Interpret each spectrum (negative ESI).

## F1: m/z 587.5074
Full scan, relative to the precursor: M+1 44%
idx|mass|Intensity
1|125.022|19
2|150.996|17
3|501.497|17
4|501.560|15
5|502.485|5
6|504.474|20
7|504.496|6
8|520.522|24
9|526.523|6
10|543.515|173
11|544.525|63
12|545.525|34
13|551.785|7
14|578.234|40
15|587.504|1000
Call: Likely formula C38H68O4 ([M-H]-, ion C38H67O4-). This scan alone may not settle the call. Elutes at 401 s. CE 20.
Peaks:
587.504 C38H67O4- precursor
543.515 C37H67O2-

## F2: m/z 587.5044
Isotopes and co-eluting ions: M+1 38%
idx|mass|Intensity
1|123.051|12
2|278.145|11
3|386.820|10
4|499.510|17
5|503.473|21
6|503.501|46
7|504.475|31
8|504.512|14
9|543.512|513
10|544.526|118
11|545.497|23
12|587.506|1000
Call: Likely formula C38H68O4 ([M-H]-, ion C38H67O4-). This scan alone may not settle the call. Elutes at 401 s. CE 20.
Peaks:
587.506 C38H67O4- precursor
545.497 C36H65O3-
543.512 C37H67O2-

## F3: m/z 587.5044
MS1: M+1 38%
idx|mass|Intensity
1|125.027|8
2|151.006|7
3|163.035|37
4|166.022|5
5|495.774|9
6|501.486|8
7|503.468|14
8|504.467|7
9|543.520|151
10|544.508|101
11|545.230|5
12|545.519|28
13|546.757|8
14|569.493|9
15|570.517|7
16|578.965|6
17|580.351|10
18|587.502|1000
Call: The ion is C38H67O4-. This scan alone may not settle the call. Elutes at 401 s. CE 20.

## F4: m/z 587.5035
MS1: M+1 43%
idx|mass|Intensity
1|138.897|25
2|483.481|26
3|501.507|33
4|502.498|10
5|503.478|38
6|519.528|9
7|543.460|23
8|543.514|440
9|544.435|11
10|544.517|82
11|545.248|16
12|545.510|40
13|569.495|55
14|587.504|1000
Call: Likely formula C38H68O4 ([M-H]-, ion C38H67O4-). This scan alone may not settle the call. Elutes at 402 s. CE 20.
Peaks:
587.504 C38H67O4- precursor
569.495 C38H65O3-
543.514 C37H67O2-
501.507 C35H65O-
483.481 C31H63O3-

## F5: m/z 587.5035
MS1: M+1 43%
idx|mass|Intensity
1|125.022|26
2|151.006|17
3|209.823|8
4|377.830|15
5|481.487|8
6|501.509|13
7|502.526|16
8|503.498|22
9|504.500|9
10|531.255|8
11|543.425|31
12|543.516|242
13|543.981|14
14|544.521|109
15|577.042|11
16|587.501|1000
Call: Likely formula C38H68O4 ([M-H]-, ion C38H67O4-). This scan alone may not settle the call. Elutes at 402 s. CE 20.
Peaks:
587.501 C38H67O4- precursor
543.516 C37H67O2-

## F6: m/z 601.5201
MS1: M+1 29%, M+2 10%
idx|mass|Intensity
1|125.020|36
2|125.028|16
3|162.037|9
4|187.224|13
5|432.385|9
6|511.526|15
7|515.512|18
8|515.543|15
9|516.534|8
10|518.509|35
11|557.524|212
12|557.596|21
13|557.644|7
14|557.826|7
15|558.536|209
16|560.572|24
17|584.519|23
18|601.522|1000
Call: Ion formula probably C39H69O4-. This scan alone may not settle the call. Elutes at 407 s. CE 20.

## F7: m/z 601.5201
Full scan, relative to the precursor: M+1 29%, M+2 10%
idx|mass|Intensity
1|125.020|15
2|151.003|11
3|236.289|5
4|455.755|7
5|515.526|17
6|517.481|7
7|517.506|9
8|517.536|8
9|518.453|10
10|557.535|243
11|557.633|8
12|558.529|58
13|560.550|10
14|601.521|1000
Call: The ion is C39H69O4-. This scan alone may not settle the call. Elutes at 407 s. CE 20.

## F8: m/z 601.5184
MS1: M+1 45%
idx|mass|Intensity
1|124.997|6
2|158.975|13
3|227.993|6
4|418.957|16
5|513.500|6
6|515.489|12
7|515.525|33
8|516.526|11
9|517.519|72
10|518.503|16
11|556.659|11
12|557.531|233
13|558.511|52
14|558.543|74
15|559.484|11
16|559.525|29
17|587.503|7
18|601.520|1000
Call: Ion formula probably C39H69O4-. This scan alone may not settle the call. Elutes at 407 s. CE 20.

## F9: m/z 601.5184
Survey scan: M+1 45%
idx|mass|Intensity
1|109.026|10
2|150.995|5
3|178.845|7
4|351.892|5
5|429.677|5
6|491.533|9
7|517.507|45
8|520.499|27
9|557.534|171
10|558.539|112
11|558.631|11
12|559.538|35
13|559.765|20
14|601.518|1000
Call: Ion formula probably C39H69O4-. This scan alone may not settle the call. Elutes at 408 s. CE 20.

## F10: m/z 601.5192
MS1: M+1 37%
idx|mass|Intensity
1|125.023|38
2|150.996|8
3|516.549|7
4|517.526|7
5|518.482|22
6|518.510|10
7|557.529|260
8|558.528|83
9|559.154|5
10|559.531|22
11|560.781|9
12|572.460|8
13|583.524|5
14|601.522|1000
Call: Tentatively the lipid FA 39:4;O2 (C39H70O4, [M-H]-). Elutes at 408 s. CE 20.
Peaks:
601.522 C39H69O4- precursor
557.529 C38H69O2-

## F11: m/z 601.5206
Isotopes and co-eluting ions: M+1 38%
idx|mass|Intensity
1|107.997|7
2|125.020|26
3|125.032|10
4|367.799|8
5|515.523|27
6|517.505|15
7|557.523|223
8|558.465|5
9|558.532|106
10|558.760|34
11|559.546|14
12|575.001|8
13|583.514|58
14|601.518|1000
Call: Ion formula probably C39H69O4-. This scan alone may not settle the call. Elutes at 409 s. CE 20.

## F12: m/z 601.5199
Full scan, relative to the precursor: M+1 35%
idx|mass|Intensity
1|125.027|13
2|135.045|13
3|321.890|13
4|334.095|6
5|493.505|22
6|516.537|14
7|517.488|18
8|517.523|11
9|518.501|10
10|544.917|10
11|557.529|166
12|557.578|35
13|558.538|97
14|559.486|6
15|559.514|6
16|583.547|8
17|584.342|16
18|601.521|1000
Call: Ion formula probably C39H69O4-. This scan alone may not settle the call. Elutes at 409 s. CE 20.

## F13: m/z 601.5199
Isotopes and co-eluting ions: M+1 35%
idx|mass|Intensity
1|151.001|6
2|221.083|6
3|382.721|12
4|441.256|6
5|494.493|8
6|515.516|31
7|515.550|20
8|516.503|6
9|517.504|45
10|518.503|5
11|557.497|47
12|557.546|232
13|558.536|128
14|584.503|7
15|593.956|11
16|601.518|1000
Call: The ion is C39H69O4-. This scan alone may not settle the call. Elutes at 409 s. CE 20.

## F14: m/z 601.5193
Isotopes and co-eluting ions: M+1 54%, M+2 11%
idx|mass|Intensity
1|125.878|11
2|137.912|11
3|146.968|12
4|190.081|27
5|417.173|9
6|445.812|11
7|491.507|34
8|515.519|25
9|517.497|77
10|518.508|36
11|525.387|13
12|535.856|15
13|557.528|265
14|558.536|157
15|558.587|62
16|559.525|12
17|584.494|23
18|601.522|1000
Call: Likely formula C39H70O4 ([M-H]-, ion C39H69O4-). This scan alone may not settle the call. Elutes at 410 s. CE 20.
Candidates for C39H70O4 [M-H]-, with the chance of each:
CCCCCCCCCCCCCCCCCCCCCCCCCCCCCCCCC(=O)c1c(O)cc(O)cc1O (in silico), p=0.16
not listed, p=0.84
Peaks:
601.522 C39H69O4- precursor
557.528 C38H69O2-
517.497 C35H65O2-
515.519 C36H67O-

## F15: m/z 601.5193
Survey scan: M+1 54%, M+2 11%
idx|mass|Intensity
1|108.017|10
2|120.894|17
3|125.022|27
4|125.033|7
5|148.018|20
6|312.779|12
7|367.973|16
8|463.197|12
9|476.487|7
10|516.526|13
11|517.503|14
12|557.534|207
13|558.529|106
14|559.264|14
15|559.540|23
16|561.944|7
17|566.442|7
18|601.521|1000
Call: Likely formula C39H70O4 ([M-H]-, ion C39H69O4-). This scan alone may not settle the call. Elutes at 410 s. CE 20.
Candidates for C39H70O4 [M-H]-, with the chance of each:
CCCCCCCCCCCCCCCCCCCCCCCCCCCCCCCCC(=O)c1c(O)cc(O)cc1O (in silico), p=0.16
not listed, p=0.84
Peaks:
601.521 C39H69O4- precursor
557.534 C38H69O2-
517.503 C35H65O2-

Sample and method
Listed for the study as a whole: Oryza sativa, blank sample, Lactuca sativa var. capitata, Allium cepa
MS platform: Waters Xevo G2 Q-Tof
Sample: organism: Allium tuberosum; growth med: soil (promix and vermiculite); tissue: leaf, stem
Project: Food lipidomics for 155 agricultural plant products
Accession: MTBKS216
